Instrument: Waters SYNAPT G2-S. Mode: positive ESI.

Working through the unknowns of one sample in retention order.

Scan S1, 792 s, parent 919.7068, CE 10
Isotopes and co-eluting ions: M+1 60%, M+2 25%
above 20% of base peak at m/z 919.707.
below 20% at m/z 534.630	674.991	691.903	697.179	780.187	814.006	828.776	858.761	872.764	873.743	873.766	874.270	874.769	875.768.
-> Ion formula C57H100KO6+; adduct and structure open. This ion alone may not settle the call.

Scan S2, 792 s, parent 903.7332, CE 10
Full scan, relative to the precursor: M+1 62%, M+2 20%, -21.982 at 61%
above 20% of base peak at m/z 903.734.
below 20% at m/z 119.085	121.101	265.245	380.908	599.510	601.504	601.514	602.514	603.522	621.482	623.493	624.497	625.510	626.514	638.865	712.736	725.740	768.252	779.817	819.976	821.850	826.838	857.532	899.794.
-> Ion formula C57H100NaO6+; adduct and structure open. This scan alone may not settle the call.

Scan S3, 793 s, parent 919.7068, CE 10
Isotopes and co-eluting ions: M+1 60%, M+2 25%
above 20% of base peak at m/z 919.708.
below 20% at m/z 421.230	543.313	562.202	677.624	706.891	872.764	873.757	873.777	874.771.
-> Ion formula probably C57H100KO6+. This ion alone may not settle the call.

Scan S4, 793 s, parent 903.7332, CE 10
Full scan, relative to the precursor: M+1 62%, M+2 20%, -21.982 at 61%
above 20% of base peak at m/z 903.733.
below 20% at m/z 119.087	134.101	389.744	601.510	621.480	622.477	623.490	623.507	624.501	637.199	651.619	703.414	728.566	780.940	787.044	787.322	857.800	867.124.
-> Ion formula C57H100NaO6+; adduct and structure open. This scan alone may not settle the call.

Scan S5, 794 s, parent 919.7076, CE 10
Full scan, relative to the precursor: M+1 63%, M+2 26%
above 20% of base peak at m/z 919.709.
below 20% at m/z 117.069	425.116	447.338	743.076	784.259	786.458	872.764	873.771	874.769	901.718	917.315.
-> Ion formula probably C57H100KO6+. This ion alone may not settle the call.

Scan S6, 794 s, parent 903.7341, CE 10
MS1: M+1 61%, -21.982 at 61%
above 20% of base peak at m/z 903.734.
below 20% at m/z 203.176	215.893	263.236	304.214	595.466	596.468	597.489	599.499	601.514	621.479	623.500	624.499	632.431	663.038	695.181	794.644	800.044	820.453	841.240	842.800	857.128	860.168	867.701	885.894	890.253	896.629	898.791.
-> Ion formula C57H100NaO6+; adduct and structure open. This scan alone may not settle the call.

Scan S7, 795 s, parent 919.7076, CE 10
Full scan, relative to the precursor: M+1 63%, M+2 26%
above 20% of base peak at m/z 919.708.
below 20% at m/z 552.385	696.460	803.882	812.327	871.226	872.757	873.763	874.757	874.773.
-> Ion formula probably C57H100KO6+. This ion alone may not settle the call.

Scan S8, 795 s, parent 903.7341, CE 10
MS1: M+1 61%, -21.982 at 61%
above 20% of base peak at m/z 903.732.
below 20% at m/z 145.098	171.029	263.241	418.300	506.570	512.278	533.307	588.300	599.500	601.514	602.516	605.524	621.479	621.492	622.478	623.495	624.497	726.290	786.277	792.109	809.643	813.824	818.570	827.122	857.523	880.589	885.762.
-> Ion formula C57H100NaO6+; adduct and structure open. This scan alone may not settle the call.

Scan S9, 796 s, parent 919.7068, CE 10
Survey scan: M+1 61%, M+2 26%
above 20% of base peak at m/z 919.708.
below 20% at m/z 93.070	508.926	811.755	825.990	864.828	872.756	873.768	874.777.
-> Ion formula probably C57H100KO6+. This ion alone may not settle the call.

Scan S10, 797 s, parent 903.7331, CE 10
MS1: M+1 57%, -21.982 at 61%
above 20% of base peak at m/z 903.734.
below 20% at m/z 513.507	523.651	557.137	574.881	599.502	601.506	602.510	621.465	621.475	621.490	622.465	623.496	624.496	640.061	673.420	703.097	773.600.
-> Ion formula C57H100NaO6+; adduct and structure open. This scan alone may not settle the call.

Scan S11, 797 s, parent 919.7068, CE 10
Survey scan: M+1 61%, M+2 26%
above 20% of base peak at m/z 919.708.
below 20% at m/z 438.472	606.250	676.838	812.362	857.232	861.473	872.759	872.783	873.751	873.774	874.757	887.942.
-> Ion formula probably C57H100KO6+. This ion alone may not settle the call.

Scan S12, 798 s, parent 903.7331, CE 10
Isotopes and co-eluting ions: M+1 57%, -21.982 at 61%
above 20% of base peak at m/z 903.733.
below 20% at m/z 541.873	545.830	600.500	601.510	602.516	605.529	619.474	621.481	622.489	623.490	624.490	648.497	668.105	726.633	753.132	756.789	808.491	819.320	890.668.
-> Ion formula C57H100NaO6+; adduct and structure open. This scan alone may not settle the call.

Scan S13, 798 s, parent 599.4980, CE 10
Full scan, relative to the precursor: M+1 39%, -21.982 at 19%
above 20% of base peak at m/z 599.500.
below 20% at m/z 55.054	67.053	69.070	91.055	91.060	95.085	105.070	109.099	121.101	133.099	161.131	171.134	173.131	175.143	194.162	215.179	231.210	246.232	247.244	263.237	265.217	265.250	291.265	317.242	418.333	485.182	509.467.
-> Ion formula probably C39H67O4+.

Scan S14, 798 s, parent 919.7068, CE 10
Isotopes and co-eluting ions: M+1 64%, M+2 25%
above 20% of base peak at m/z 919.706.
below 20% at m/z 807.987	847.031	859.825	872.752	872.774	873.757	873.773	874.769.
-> Ion formula probably C57H100KO6+. This ion alone may not settle the call.

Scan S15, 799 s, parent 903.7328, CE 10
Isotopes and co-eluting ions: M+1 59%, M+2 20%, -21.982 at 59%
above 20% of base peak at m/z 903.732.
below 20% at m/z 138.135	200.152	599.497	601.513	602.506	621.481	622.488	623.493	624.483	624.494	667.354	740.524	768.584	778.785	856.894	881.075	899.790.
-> Ion formula C57H100NaO6+; adduct and structure open. This scan alone may not settle the call.

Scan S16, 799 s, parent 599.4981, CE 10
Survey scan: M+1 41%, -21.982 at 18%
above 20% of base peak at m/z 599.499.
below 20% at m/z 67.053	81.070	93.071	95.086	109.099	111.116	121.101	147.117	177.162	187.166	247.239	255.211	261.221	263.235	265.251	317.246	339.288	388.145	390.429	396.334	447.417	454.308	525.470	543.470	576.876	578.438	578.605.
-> Ion formula probably C39H67O4+.
Peaks: 599.499 C39H67O4+ (precursor); 447.417 C30H55O2+; 339.288 C21H39O3+; 317.246 C21H33O2+; 265.251 C18H33O+; 263.235 C18H31O+; 261.221 C18H29O+; 255.211 C19H27+; 147.117 C11H15+; 121.101 C9H13+; 111.116 C8H15+; 95.086 C7H11+; 81.070 C6H9+; 67.053 C5H7+

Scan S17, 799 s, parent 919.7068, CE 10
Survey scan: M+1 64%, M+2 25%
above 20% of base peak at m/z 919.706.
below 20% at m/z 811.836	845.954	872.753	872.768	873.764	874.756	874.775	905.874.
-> Ion formula probably C57H100KO6+. This ion alone may not settle the call.

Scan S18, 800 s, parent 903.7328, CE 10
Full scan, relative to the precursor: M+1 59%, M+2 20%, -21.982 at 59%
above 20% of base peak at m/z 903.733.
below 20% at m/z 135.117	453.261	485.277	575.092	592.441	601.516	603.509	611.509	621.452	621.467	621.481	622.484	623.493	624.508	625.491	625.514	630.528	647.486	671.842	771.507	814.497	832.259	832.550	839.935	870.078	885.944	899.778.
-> Ion formula probably C57H100NaO6+.

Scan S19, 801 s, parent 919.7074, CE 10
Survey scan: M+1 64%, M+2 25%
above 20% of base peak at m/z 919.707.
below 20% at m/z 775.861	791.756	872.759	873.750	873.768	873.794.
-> Ion formula probably C57H100KO6+. This ion alone may not settle the call.
